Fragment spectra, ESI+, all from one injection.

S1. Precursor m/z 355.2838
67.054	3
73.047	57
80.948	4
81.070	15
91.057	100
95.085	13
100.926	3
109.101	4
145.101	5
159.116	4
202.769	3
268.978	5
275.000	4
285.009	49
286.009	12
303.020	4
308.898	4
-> Reads as siloxane background ion. Estimated probability 0.95. Elutes at 406 s.

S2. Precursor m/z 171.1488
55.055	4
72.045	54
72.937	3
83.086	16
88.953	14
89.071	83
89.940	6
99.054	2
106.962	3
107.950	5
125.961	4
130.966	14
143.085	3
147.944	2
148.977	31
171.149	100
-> C9H19N2O+; most likely C9H18N2O as [M+H]+. No structure assigned. Estimated probability 0.87. Elutes at 407 s.
Possible structures for C9H18N2O [M+H]+ (probability): 3-Cyclohexyl-1,1-dimethylurea, CN(C)C(=O)NC1CCCCC1: 49% | none of these: 51%
Assigned peaks: 171.149 = C9H19N2O+ (precursor) | 89.071 = C3H9N2O+ (C6H10 lost) | 83.086 = C6H11+ (C3H8N2O lost) | 72.045 = C3H6NO+ (C6H13N lost) | 55.055 = C4H7+ (C5H12N2O lost)

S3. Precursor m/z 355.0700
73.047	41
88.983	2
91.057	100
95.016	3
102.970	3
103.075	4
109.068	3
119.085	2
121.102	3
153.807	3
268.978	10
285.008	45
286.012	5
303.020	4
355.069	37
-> Reads as siloxane background ion. Estimated probability 0.95. Elutes at 408 s.

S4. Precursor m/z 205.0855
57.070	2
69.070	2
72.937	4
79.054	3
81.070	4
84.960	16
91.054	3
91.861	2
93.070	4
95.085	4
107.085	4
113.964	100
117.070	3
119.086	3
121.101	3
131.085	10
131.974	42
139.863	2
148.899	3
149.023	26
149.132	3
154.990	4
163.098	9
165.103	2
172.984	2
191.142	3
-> Composition C12H13O3+; not identified further. Some main peaks are unassigned, so the spectrum may be mixed. Elutes at 408 s.

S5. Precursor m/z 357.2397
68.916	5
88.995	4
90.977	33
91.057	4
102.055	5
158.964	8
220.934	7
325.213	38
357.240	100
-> Tentative composition C21H34NaO3+. A better scan would help confirm this. Elutes at 409 s.

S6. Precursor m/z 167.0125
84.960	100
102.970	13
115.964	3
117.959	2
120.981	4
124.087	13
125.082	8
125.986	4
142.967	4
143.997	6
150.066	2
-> Reads as inorganic or metal-containing ion. Estimated probability 0.80. Elutes at 410 s.

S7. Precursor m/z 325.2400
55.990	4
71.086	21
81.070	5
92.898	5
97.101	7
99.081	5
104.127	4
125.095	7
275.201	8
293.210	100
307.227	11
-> Small ions: 99.081 C6H11O+, 97.101 C7H13+, 71.086 C5H11+. Elutes at 411 s.

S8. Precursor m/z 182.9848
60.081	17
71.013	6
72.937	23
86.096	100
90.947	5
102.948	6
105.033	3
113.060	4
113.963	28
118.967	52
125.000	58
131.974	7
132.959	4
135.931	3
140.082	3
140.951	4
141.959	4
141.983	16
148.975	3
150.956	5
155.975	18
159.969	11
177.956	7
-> Reads as inorganic or metal-containing ion. Estimated probability 0.80. Elutes at 411 s.

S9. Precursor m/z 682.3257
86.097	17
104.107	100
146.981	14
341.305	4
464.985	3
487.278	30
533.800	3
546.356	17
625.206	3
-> Small ions: 104.107 C5H14NO+, 86.097 C5H12N+. Elutes at 412 s.

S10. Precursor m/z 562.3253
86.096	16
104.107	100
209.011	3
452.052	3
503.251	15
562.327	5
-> A weak lead: LPC 18:0, C26H54NO7P, [M+K]+. Estimated probability 0.56. Elutes at 412 s.
Assigned peaks: 562.327 = C26H54KNO7P+ (precursor) | 503.251 = C23H45KO7P+ (C3H9N lost) | 104.107 = C5H14NO+ | 86.096 = C5H12N+

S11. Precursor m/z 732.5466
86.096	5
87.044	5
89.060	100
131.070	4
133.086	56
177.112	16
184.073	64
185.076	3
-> Small ions: 133.086 C6H13O3+, 89.060 C4H9O2+, 87.044 C4H7O2+, 86.096 C5H12N+. Elutes at 413 s.

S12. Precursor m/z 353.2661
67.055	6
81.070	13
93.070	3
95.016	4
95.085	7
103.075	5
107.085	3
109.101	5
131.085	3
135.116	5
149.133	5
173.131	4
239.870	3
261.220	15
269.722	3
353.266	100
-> Small ions: 149.133 C11H17+, 135.116 C10H15+, 131.085 C10H11+, 109.101 C8H13+, 107.085 C8H11+, 103.075 C5H11O2+, 95.085 C7H11+, 93.070 C7H9+, 81.070 C6H9+, 67.055 C5H7+. Candidate ion formulas, none certain: C19H38NaO4+, score 0.11. Elutes at 414 s.

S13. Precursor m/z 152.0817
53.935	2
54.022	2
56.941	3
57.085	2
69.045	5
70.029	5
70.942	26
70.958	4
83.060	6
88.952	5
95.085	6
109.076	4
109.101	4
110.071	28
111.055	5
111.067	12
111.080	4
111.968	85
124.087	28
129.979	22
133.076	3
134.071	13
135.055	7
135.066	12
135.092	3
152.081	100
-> Tentative composition C7H10N3O+. This spectrum alone may not be enough to confirm it. Elutes at 415 s.

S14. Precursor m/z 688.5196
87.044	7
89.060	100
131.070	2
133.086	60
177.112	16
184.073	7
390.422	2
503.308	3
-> C34H74NO12+; most likely C34H70O12 as [M+NH4]+. No structure assigned. Class: Organooxygen compounds. Estimated probability 0.88. Elutes at 415 s.
Possible structures for C34H70O12 [M+NH4]+ (probability): CCCCCCCCCCCCOCCOCCOCCOCCOCCOCCOCCOCCOCCOCCOCCO: 36% | CCCCCCCCCCC(C)OCCOCCOCCOCCOCCOCCOCCOCCOCCOCCOCCO (in silico): 4% | none of these: 60%
Assigned peaks: 177.112 = C8H17O4+ | 133.086 = C6H13O3+ | 89.060 = C4H9O2+ | 87.044 = C4H7O2+

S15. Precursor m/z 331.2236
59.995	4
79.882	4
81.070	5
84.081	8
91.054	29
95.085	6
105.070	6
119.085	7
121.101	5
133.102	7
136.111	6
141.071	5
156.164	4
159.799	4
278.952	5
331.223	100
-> Small ions: 121.101 C9H13+, 119.085 C9H11+, 105.070 C8H9+, 95.085 C7H11+, 91.054 C7H7+, 84.081 C5H10N+, 81.070 C6H9+. Elutes at 415 s.

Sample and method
Organism: Mus musculus
MS platform: Q Exactive
Preparation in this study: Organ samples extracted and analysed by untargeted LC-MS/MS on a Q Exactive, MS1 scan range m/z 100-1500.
Sex: female
Data set: ABX 3D Mouse Plates 22-28
